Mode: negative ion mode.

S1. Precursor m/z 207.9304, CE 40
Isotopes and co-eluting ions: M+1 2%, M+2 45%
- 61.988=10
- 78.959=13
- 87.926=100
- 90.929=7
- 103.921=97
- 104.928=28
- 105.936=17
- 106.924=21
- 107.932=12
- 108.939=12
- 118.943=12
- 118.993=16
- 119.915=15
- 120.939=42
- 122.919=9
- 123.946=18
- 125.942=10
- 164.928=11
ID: Likely inorganic or metal-containing ion. It comes off at 17 s.

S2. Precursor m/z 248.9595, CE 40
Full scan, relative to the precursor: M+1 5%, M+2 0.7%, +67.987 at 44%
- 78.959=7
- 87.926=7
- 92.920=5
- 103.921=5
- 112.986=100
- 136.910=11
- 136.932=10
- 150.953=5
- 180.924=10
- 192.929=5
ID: Likely inorganic or metal-containing ion. It comes off at 17 s.

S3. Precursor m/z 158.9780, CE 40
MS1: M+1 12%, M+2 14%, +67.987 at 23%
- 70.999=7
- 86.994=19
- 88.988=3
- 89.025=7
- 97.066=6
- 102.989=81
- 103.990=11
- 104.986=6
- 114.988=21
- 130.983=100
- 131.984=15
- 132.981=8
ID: Neutral losses: CO to 130.983, CO2 to 114.988. It comes off at 17 s.

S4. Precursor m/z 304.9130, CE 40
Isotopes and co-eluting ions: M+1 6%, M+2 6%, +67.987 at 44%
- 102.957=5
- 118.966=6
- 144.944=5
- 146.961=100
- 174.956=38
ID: Likely inorganic or metal-containing ion. It comes off at 18 s.

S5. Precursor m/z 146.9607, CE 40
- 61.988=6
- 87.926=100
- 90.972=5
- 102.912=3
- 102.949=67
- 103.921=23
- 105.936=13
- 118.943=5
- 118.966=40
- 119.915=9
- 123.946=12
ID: Likely inorganic or metal-containing ion. The spectrum may be mixed. It comes off at 18 s.

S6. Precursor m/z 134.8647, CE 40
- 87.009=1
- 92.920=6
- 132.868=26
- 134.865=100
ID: Likely inorganic or metal-containing ion. It comes off at 18 s.

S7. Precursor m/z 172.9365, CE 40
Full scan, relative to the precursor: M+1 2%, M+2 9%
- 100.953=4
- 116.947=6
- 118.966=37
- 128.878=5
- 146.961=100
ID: Likely inorganic or metal-containing ion. It comes off at 18 s.

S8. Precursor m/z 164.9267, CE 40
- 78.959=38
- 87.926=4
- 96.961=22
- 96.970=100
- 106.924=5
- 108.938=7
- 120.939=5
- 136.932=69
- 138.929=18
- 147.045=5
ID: Likely inorganic or metal-containing ion. The spectrum may be mixed. It comes off at 18 s.

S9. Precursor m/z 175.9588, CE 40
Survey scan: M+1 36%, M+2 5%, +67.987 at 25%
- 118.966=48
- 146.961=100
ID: Likely inorganic or metal-containing ion. It comes off at 18 s.

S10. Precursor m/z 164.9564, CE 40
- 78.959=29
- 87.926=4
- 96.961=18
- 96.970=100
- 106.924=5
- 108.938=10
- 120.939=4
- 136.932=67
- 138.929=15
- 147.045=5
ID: Likely inorganic or metal-containing ion. This scan alone may not settle the call. The spectrum may be mixed. It comes off at 19 s.

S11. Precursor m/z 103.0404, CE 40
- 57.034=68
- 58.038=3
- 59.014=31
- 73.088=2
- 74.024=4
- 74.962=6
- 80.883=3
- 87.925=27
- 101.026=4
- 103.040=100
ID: Best ion formula, uncertain: C4H7O3-. The spectrum may be mixed. It comes off at 19 s.
Peaks:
- m/z 57.034 C3H5O- (CH2O2 lost)
- m/z 59.014 C2H3O2- (C2H4O lost)
- m/z 103.040 precursor

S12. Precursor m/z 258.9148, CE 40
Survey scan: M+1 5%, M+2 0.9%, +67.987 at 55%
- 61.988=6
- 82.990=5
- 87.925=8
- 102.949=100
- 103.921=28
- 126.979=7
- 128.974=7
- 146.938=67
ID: Likely inorganic or metal-containing ion. It comes off at 19 s.

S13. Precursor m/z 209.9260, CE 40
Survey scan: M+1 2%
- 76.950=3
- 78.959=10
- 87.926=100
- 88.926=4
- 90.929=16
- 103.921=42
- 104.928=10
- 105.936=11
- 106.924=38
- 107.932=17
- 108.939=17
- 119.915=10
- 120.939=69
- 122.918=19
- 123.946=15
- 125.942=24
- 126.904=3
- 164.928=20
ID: Likely inorganic or metal-containing ion. It comes off at 19 s.

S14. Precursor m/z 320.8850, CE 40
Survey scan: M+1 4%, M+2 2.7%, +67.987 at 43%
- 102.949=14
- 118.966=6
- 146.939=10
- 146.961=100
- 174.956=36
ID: Likely inorganic or metal-containing ion. It comes off at 19 s.

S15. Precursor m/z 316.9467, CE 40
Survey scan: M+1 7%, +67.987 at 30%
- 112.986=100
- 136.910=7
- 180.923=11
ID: Likely inorganic or metal-containing ion. It comes off at 19 s.

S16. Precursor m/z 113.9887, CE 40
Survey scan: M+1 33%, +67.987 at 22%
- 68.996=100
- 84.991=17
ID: Likely Trifluoroacetic acid, O=C(O)C(F)(F)F (C2HF3O2, [M-H]-). The selected precursor is its M+1 isotope peak. It comes off at 20 s.

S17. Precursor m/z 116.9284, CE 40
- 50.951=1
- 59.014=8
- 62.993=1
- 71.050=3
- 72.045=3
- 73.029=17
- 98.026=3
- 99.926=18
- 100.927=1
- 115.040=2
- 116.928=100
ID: Likely inorganic or metal-containing ion. This scan alone may not settle the call. It comes off at 20 s.

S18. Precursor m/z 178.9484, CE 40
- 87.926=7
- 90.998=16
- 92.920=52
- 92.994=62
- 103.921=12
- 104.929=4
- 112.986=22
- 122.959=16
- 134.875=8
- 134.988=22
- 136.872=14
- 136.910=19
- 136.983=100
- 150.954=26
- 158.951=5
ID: Likely inorganic or metal-containing ion. The spectrum may be mixed. It comes off at 20 s.

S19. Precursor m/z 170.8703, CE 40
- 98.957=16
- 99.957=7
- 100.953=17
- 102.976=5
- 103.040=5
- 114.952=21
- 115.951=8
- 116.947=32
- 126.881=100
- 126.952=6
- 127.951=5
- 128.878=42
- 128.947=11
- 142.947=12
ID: Likely inorganic or metal-containing ion. The spectrum may be mixed. It comes off at 20 s.

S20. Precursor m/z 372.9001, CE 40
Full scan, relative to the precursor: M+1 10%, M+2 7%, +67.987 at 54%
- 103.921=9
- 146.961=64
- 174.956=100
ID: Likely inorganic or metal-containing ion. It comes off at 20 s.

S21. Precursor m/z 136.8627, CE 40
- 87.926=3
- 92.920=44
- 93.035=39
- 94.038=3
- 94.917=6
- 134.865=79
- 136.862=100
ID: Likely inorganic or metal-containing ion. The spectrum may be mixed. It comes off at 20 s.

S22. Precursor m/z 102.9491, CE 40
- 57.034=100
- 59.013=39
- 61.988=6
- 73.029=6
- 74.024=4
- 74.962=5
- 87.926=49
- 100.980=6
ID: No confident match or formula. The spectrum may be mixed. It comes off at 21 s.

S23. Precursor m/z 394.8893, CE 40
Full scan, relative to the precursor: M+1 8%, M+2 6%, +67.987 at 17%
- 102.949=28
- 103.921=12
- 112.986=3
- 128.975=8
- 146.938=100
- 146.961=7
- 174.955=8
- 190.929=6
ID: Likely inorganic or metal-containing ion. It comes off at 21 s.

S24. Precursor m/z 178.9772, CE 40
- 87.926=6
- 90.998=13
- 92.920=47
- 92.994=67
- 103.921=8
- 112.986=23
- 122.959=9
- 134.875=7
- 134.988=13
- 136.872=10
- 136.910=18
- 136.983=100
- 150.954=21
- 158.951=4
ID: Likely inorganic or metal-containing ion. The spectrum may be mixed. It comes off at 21 s.

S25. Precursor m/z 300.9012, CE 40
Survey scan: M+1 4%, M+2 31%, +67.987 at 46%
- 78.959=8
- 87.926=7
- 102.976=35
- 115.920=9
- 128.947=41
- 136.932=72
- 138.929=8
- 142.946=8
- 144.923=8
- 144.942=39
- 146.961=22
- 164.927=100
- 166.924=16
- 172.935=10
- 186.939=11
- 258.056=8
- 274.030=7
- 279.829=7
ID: Likely inorganic or metal-containing ion. It comes off at 21 s.

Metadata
Organism: Caenorhabditis elegans
Treatment: heat shock
Method: negative mode
Fraction: 4.5-5 min
This injection: fractionation: fraction 4.5-5 min
Data set: Heatshock response of C. elegans using IROA (II)
